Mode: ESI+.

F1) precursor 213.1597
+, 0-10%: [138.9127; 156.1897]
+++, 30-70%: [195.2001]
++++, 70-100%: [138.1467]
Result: Ion formula C11H21N2O2+; adduct and structure open. This scan alone may not settle the call. Much of the strong signal is not assigned to this ion. tR 2357 s.

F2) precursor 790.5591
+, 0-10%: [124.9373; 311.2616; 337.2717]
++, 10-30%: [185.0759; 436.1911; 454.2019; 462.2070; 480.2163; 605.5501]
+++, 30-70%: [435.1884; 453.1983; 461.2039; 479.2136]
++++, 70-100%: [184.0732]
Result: Ion C42H81NO10P+, likely [M+H]+ of C42H80NO10P; structure open. tR 2358 s.

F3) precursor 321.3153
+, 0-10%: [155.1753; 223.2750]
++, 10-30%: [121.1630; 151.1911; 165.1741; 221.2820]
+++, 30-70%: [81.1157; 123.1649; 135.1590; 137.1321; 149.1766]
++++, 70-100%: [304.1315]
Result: Ion formula C22H41O+; adduct and structure open. This scan alone may not settle the call. Much of the strong signal is not assigned to this ion. tR 2362 s.

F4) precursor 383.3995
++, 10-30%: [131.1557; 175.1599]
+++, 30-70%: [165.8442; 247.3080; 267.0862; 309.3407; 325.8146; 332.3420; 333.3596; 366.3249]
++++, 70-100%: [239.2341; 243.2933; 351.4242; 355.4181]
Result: Ion formula C24H51N2O+; adduct and structure open. This scan alone may not settle the call. Much of the strong signal is not assigned to this ion. tR 2370 s.

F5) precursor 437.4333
++, 10-30%: [112.1201; 124.1201; 125.1325 [C9H17+]; 137.1322 [C10H17+]; 152.1517; 378.2935; 396.3057]
+++, 30-70%: [95.0856 [C7H11+]; 97.1012 [C7H13+]; 110.1045; 111.1168 [C8H15+]; 123.1168 [C9H15+]; 151.1481 [C11H19+]]
++++, 70-100%: [109.1012 [C8H13+]]
Result: Best ion formula, uncertain: C29H57O2+. Confidence 0.77. tR 2373 s.

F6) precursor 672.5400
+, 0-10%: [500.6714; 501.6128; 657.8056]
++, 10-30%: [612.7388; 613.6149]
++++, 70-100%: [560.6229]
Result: Reads as inorganic or metal-containing ion. This scan alone may not settle the call. Confidence 0.78. tR 2375 s.

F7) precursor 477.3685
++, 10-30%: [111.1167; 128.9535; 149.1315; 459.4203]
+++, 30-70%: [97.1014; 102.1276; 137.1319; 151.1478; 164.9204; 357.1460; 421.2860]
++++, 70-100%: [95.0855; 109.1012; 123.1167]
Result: Tentative formulas, best first: C28H49N2O4+, score 0.22. By mass alone: 151.1478 C11H19+, 123.1167 C9H15+, 111.1167 C8H15+, 109.1012 C8H13+, 102.1276 C6H16N+, 97.1014 C7H13+, 95.0855 C7H11+. tR 2397 s.

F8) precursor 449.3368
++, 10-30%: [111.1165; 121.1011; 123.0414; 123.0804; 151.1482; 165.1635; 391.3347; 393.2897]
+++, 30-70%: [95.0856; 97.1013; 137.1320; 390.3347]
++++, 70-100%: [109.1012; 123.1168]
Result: Tentative formulas, best first: C26H45N2O4+, score 0.64. If right, neutral C26H44N2O4, [M+H]+. If C26H45N2O4+: peaks explained: 391.3347 C24H43N2O2+, 390.3347 C25H44NO2+, 165.1635 C12H21+, 151.1482 C11H19+, 137.1320 C10H17+, 123.1168 C9H15+, 123.0804 C8H11O+, 121.1011 C9H13+, 111.1165 C8H15+, 109.1012 C8H13+, 97.1013 C7H13+, 95.0856 C7H11+. tR 2400 s.

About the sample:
Species: Homo sapiens
Mass spectrometer: LTQ Orbitrap Velos
Treatment: icMERS-CoV infection
Material: primary human airway epithelial cells
Time: 0 h
Method: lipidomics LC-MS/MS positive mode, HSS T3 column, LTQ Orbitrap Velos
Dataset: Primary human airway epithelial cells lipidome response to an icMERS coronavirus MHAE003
